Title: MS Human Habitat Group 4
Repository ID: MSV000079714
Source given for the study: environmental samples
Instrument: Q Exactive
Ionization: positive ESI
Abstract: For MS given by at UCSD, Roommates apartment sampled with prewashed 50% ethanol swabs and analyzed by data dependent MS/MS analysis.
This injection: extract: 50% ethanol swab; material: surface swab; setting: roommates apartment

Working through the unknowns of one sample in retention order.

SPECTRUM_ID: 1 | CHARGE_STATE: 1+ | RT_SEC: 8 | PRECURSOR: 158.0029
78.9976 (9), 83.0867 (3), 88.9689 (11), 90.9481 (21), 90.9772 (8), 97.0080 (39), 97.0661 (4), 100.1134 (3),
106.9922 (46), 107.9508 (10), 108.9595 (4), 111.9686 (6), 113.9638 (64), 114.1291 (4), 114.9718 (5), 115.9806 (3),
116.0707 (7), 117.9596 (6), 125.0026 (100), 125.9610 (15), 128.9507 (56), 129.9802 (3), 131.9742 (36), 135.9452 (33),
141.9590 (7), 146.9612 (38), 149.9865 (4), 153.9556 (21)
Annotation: Likely inorganic or metal-containing ion. This scan alone may not settle the call.

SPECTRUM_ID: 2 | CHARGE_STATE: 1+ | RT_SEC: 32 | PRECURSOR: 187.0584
81.0704 (11), 83.0496 (8) C5H7O+, 86.0970 (9), 87.0445 (100) C4H7O2+, 90.9481 (12), 95.0496 (12) C6H7O+, 98.0605 (10), 99.0444 (34) C5H7O2+,
109.0651 (8), 111.0443 (8) C6H7O2+, 115.0391 (73) C5H7O3+, 119.9753 (16), 123.0443 (10), 123.9454 (9), 125.0598 (12), 126.0563 (8),
128.0708 (11), 128.9509 (8), 140.0705 (10), 141.0549 (13), 142.0880 (11), 142.1226 (28), 143.0702 (9), 163.9400 (13),
164.9843 (11), 170.0833 (26), 181.9508 (9), 187.0576 (92) precursor
Annotation: Tentative composition C6H12NaO5+. The call may need more than this one scan.

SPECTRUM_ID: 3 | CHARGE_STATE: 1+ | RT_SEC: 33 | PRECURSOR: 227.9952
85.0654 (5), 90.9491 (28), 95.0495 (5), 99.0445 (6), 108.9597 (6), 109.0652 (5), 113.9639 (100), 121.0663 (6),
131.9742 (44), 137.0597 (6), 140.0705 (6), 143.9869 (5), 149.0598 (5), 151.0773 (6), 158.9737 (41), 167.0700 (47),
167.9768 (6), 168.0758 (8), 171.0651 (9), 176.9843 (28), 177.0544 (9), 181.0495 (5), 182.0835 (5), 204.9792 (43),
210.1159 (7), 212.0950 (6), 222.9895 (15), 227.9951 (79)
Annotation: Reads as iron adduct ion (FeC7H10NO4+).

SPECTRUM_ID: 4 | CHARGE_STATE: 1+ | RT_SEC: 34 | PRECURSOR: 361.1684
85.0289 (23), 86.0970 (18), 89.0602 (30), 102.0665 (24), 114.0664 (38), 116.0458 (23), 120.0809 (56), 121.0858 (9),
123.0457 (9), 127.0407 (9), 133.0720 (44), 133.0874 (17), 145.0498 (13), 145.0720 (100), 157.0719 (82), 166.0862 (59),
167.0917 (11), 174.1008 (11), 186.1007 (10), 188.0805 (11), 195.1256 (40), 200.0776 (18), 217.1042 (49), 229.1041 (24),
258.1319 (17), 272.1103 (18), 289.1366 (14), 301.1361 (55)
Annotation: Low-mass fragments fit 120.0809 C8H10N+, 114.0664 C4H8N3O+, 89.0602 C4H9O2+, 86.0970 C5H12N+, 85.0289 C4H5O2+. Commonly read as 120.0809 (phenylalanine immonium), 89.0602 (polyethylene glycol unit), 86.0970 (leucine or isoleucine immonium), though other structures fit.

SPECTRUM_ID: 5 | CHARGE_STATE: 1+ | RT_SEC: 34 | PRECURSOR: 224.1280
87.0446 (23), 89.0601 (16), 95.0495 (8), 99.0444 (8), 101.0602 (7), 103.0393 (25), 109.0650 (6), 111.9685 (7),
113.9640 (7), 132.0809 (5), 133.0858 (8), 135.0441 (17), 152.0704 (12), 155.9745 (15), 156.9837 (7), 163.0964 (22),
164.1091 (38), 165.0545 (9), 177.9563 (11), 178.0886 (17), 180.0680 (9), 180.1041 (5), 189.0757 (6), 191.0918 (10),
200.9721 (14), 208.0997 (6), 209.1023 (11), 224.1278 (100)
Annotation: Tentative composition C12H18NO3+.

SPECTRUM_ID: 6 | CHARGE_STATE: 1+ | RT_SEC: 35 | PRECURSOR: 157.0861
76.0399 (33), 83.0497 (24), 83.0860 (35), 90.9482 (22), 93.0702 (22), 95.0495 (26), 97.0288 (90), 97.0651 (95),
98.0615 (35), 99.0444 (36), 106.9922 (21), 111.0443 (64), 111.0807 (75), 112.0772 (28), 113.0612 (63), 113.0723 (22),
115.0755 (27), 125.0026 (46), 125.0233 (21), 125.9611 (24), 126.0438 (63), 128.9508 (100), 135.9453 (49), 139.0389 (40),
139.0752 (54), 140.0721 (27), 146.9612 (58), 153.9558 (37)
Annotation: C8H13O3+; most likely C8H12O3 as [M+H]+. No structure assigned. Much of the strong signal is not assigned to this ion.

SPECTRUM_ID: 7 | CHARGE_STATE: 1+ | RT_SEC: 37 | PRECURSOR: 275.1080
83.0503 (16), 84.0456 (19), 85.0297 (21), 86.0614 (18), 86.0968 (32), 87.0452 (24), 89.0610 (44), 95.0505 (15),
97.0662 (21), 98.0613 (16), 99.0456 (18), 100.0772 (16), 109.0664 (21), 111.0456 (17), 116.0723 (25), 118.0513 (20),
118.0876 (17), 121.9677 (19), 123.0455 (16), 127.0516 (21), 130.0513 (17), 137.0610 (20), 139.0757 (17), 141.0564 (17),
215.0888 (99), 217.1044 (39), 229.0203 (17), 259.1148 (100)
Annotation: Low-mass fragments fit 86.0968 C5H12N+. Commonly read as 86.0968 (leucine or isoleucine immonium), though other structures fit.

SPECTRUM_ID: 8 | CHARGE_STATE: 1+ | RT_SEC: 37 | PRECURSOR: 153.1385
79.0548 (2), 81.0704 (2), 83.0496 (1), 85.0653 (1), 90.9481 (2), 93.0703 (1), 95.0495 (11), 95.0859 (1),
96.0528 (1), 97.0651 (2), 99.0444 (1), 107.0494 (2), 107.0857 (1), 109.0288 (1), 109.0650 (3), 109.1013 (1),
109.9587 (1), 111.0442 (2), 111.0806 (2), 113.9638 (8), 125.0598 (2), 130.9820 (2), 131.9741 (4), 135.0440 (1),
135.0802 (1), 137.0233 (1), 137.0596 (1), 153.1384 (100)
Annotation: Tentative composition C9H17N2+. This ion alone may not settle the call.

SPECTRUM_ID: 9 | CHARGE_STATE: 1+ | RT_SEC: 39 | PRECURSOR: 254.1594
85.0297 (7), 87.0445 (54) C4H7O2+, 89.0602 (51) C4H9O2+, 90.9491 (8), 95.0505 (8), 103.0393 (58) C4H7O3+, 103.0768 (9), 104.0439 (7),
106.0502 (16), 107.0717 (9), 113.9653 (8), 129.0563 (8), 131.0719 (9), 133.0859 (28), 137.0615 (7), 149.0233 (20),
162.0936 (14), 163.0965 (62) C7H15O4+, 165.0890 (11), 187.0080 (9), 191.0915 (25) C8H15O5+, 208.0999 (8), 209.1017 (100) C8H17O6+, 210.1095 (8),
230.9949 (21), 232.0303 (8), 237.0781 (9), 239.1523 (8)
Annotation: C10H24NO6+; most likely C10H20O6 as [M+NH4]+. No structure assigned.

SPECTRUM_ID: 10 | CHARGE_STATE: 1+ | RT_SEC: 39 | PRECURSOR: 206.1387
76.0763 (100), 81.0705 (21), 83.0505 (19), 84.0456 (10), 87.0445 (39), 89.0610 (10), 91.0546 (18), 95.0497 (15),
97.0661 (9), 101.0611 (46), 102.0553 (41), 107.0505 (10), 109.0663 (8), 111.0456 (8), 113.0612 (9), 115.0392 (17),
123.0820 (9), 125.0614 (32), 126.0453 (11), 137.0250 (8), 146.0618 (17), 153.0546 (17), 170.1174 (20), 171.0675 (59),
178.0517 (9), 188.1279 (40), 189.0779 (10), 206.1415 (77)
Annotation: Mass differences fit H2O to 188.1279, 2 H2O to 170.1174. Low-mass fragments fit 102.0553 C4H8NO2+, 87.0445 C4H7O2+, 76.0763 C3H10NO+.

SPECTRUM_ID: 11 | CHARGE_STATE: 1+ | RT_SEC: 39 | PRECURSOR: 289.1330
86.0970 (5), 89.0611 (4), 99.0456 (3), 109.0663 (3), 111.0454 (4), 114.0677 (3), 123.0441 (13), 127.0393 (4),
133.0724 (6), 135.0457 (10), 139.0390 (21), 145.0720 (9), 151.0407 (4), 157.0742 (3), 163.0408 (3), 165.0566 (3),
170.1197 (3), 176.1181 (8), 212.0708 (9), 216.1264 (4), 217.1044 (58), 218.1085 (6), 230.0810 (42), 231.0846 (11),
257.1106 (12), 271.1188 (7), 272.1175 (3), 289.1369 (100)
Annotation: Low-mass fragments fit 127.0393 C6H7O3+, 123.0441 C7H7O2+, 86.0970 C5H12N+.

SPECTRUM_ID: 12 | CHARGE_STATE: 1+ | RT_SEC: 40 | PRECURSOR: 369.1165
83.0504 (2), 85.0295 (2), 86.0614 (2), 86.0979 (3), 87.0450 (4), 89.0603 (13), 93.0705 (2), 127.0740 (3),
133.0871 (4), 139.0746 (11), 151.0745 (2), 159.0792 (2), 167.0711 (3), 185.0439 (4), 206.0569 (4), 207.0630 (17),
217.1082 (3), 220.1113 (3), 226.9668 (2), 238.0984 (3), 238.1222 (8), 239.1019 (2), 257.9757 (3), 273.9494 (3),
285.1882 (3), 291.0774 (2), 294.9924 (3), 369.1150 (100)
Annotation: Low-mass fragments fit 167.0711 C9H11O3+, 93.0705 C7H9+, 89.0603 C4H9O2+, 87.0450 C4H7O2+. Commonly read as 89.0603 (polyethylene glycol unit), though other structures fit.

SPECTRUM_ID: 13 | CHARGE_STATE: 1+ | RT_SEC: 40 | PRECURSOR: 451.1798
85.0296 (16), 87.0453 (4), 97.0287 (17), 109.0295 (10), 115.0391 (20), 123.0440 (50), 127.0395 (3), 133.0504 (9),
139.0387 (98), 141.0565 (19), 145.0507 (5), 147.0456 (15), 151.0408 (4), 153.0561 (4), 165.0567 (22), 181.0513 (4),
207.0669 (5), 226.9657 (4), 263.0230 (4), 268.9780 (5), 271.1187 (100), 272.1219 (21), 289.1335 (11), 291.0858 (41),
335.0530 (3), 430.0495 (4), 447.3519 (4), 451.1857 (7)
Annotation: Mass differences fit C6H12O6 to 271.1187. Low-mass fragments fit 115.0391 C5H7O3+, 97.0287 C5H5O2+.

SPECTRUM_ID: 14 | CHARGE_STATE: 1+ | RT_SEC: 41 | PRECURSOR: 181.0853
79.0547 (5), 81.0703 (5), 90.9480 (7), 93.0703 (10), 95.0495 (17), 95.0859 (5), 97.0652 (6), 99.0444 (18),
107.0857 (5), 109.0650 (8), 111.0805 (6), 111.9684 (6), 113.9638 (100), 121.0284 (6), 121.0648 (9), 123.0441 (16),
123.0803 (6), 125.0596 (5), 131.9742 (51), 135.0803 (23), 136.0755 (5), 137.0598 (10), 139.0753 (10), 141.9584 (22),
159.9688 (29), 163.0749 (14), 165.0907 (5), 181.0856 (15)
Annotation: Tentative composition C10H13O3+. Much of the strong signal is not assigned to this ion.

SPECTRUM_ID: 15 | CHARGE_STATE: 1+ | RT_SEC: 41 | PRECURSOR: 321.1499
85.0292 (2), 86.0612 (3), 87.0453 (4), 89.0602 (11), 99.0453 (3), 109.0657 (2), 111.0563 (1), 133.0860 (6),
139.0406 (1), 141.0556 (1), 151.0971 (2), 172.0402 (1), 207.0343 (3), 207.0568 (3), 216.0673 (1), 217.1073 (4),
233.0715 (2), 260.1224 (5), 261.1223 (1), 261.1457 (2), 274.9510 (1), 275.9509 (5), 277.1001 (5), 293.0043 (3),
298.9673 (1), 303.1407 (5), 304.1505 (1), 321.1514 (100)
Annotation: Mass differences fit H2O to 303.1407. Low-mass fragments fit 141.0556 C7H9O3+, 109.0657 C7H9O+, 89.0602 C4H9O2+, 85.0292 C4H5O2+. Commonly read as 89.0602 (polyethylene glycol unit), though other structures fit.

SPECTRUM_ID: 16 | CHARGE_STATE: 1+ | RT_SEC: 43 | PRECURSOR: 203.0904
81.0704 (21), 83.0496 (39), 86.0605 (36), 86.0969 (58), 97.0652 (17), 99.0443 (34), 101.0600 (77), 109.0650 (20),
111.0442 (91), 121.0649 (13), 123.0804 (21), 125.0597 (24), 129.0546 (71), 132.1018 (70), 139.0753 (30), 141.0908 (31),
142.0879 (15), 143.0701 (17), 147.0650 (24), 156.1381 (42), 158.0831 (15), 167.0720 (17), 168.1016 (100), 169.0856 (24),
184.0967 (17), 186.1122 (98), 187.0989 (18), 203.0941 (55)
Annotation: Mass differences fit C2H4O2 to 143.0701, CH2O2 + H2O to 139.0753. Low-mass fragments fit 111.0442 C6H7O2+, 109.0650 C7H9O+, 101.0600 C5H9O2+, 99.0443 C5H7O2+, 97.0652 C6H9O+, 86.0605 C4H8NO+, 83.0496 C5H7O+, 81.0704 C6H9+.

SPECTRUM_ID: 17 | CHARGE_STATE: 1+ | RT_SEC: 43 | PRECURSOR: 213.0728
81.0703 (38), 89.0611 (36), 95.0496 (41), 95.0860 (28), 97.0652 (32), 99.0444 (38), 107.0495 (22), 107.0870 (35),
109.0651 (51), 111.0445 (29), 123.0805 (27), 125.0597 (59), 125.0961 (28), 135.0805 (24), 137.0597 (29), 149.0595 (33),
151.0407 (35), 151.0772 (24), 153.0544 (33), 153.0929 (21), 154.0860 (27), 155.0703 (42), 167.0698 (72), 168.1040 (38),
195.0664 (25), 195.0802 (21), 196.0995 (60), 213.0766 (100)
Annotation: Low-mass fragments fit 99.0444 C5H7O2+, 97.0652 C6H9O+, 81.0703 C6H9+.

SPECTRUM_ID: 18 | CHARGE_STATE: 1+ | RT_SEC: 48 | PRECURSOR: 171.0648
79.0548 (27) C6H7+, 81.0704 (40) C6H9+, 83.0496 (24) C5H7O+, 83.0859 (14) C6H11+, 89.0714 (51), 95.0495 (21) C6H7O+, 97.0651 (48) C6H9O+, 107.0493 (15) C7H7O+,
107.0858 (13), 107.9518 (14), 109.0650 (38) C7H9O+, 111.0442 (89) C6H7O2+, 111.0806 (40), 125.0597 (71) C7H9O2+, 125.0976 (13), 125.9610 (23),
127.0770 (23), 130.9663 (32), 135.0439 (29) C8H7O2+, 137.0595 (34), 139.0407 (13), 148.9768 (100), 149.9423 (13), 153.0544 (57) C8H9O3+,
153.0929 (26), 154.0879 (18), 155.0702 (14), 171.0645 (18) precursor
Annotation: C8H11O4+; most likely C8H10O4 as [M+H]+. No structure assigned.

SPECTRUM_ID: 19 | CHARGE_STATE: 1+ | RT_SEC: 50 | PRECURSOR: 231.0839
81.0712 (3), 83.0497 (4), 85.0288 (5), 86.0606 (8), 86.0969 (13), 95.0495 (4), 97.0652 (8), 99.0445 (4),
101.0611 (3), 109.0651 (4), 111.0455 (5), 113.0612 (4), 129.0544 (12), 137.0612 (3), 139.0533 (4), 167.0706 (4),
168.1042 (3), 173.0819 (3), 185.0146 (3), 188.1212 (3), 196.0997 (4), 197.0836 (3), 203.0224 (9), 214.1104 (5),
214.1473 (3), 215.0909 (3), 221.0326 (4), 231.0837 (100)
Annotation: Low-mass fragments fit 95.0495 C6H7O+, 86.0606 C4H8NO+.
